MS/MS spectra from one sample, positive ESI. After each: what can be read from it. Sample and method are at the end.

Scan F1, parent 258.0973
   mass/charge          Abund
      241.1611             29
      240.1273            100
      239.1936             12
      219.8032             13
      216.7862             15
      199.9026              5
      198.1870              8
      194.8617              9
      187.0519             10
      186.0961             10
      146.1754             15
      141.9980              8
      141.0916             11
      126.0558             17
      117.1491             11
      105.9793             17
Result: Losses from the precursor: C5H8O4 to 126.0558. By mass alone: 141.0916 C8H13O2+, 126.0558 C6H8NO2+. Formula: undetermined. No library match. Elutes at 24 s.

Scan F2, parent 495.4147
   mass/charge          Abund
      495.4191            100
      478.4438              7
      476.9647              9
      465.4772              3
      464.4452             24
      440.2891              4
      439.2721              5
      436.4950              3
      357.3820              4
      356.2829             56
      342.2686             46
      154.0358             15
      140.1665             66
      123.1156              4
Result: Ion formula probably C29H55N2O4+. Elutes at 101 s.

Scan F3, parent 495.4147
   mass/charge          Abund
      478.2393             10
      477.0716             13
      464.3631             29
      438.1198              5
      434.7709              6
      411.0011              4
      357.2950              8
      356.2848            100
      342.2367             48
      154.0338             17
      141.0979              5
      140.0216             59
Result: Ion formula probably C29H55N2O4+. Elutes at 203 s.

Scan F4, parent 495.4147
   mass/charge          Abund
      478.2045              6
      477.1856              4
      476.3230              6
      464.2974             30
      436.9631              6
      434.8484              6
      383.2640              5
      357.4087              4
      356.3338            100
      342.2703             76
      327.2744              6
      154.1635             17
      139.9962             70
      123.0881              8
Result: Ion formula probably C29H55N2O4+. Much of the strong signal is not assigned to this ion. Elutes at 227 s.

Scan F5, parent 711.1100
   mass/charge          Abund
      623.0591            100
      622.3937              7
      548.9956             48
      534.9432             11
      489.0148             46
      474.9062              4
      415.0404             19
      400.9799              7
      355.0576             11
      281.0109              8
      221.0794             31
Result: Likely siloxane background ion. A better scan would help confirm this. Elutes at 805 s.

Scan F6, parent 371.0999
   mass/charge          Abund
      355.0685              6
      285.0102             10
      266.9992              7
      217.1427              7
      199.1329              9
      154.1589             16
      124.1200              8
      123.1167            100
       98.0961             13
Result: By mass alone: 154.1589 C10H20N+, 123.1167 C9H15+, 98.0961 C6H12N+. Formula: undetermined. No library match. Elutes at 816 s.

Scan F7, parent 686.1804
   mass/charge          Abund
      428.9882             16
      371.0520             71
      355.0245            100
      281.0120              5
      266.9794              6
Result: Likely siloxane background ion. A better scan would help confirm this. Elutes at 939 s.

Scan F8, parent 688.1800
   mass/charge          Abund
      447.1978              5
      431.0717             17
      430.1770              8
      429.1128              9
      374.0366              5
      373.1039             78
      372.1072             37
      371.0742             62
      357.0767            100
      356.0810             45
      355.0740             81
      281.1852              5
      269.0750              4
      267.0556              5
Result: Likely siloxane background ion. A better scan would help confirm this. Elutes at 942 s.

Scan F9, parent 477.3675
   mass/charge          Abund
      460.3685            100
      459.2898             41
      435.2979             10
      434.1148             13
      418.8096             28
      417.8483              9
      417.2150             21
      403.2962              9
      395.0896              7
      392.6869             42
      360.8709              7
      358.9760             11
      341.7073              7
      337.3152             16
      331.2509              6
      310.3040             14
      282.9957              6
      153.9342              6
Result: Ion formula probably C28H49N2O4+. Elutes at 953 s.

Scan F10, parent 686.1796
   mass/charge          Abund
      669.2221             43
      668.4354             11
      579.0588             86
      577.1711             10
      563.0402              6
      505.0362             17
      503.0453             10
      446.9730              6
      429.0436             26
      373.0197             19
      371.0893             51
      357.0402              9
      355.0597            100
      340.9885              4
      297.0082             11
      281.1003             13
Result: Likely siloxane background ion. A better scan would help confirm this. Elutes at 1014 s.

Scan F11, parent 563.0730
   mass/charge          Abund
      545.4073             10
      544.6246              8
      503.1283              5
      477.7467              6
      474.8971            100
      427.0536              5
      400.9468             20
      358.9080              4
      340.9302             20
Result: Likely siloxane background ion. A better scan would help confirm this. Elutes at 1029 s.

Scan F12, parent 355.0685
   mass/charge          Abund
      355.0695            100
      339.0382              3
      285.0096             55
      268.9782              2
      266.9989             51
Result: Likely siloxane background ion. Elutes at 1034 s.

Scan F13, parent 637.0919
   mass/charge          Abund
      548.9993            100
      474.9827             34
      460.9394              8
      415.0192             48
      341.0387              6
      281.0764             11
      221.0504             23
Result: Likely siloxane background ion. A better scan would help confirm this. Elutes at 1050 s.

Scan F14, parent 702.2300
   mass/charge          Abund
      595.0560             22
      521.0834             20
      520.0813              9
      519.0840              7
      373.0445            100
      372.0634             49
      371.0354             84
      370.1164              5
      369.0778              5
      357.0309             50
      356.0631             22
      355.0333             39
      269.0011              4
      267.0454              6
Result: Likely siloxane background ion. A better scan would help confirm this. Elutes at 1057 s.

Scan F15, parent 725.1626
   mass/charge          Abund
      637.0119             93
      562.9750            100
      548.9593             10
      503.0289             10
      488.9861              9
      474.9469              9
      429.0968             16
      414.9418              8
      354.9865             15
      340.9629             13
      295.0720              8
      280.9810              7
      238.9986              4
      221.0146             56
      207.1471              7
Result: Likely siloxane background ion. A better scan would help confirm this. Elutes at 1068 s.

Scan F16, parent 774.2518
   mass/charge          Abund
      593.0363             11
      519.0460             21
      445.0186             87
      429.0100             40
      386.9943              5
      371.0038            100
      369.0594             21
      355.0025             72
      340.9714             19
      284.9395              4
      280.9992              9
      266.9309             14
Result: Likely siloxane background ion. A better scan would help confirm this. Elutes at 1160 s.

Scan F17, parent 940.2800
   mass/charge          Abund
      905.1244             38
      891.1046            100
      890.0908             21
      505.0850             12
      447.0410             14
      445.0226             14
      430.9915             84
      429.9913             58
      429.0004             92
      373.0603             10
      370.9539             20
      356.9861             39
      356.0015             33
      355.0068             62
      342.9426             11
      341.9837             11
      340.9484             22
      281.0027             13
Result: Likely siloxane background ion. A better scan would help confirm this. Elutes at 1199 s.

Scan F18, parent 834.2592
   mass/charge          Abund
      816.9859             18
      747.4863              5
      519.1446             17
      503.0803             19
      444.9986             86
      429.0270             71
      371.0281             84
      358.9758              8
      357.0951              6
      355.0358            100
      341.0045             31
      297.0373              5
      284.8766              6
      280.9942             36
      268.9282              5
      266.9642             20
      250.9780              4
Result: Likely siloxane background ion. A better scan would help confirm this. Elutes at 1229 s.

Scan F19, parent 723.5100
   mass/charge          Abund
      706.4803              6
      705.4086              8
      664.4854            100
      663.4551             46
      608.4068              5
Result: Formula candidates: C47H67N2O4+ (66% of fragment height). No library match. Elutes at 1246 s.

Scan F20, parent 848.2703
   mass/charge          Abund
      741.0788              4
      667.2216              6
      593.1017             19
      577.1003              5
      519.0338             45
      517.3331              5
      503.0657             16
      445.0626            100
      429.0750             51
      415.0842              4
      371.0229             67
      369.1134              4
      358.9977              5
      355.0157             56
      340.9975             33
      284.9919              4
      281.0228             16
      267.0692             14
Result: Likely siloxane background ion. A better scan would help confirm this. Elutes at 1248 s.

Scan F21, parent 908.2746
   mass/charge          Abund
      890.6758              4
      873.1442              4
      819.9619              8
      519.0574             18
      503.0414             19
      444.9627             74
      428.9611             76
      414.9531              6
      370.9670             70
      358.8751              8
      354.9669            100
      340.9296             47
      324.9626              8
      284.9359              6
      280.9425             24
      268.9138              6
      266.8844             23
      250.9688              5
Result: Likely siloxane background ion. A better scan would help confirm this. Elutes at 1301 s.

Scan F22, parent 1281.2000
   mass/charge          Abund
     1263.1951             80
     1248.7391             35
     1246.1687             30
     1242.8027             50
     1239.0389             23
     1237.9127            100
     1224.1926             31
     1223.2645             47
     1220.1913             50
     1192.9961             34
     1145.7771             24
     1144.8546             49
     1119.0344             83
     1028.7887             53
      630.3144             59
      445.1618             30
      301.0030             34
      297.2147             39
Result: Losses from the precursor: H2O to 1263.1951, H2O + NH3 to 1246.1687. Formula: undetermined. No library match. Elutes at 1315 s.

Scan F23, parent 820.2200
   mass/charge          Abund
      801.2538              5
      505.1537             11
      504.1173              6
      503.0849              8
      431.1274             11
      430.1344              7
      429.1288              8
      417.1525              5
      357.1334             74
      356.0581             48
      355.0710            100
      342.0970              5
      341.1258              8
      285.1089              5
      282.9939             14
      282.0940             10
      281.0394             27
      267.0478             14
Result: Likely siloxane background ion. A better scan would help confirm this. Elutes at 1380 s.

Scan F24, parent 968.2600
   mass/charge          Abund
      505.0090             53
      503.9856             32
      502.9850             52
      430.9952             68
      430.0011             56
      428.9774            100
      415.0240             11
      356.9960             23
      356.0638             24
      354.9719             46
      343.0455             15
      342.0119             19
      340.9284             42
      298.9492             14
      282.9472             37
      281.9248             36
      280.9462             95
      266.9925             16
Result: Likely siloxane background ion. A better scan would help confirm this. Elutes at 1453 s.

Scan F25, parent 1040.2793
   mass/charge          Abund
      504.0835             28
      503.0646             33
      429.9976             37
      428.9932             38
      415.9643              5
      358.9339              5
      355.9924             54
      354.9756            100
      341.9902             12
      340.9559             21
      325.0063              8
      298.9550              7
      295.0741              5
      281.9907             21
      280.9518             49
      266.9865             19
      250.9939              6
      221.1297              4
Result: Likely siloxane background ion. A better scan would help confirm this. Elutes at 1481 s.

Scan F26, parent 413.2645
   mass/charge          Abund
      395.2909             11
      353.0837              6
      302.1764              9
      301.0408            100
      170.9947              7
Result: Ion formula probably C24H38NaO4+. A better scan would help confirm this. Elutes at 1781 s.

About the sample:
MS platform: LTQ Velos ETD
Run type: blank
Method: LC-MS/MS lipidomics positive mode
Title: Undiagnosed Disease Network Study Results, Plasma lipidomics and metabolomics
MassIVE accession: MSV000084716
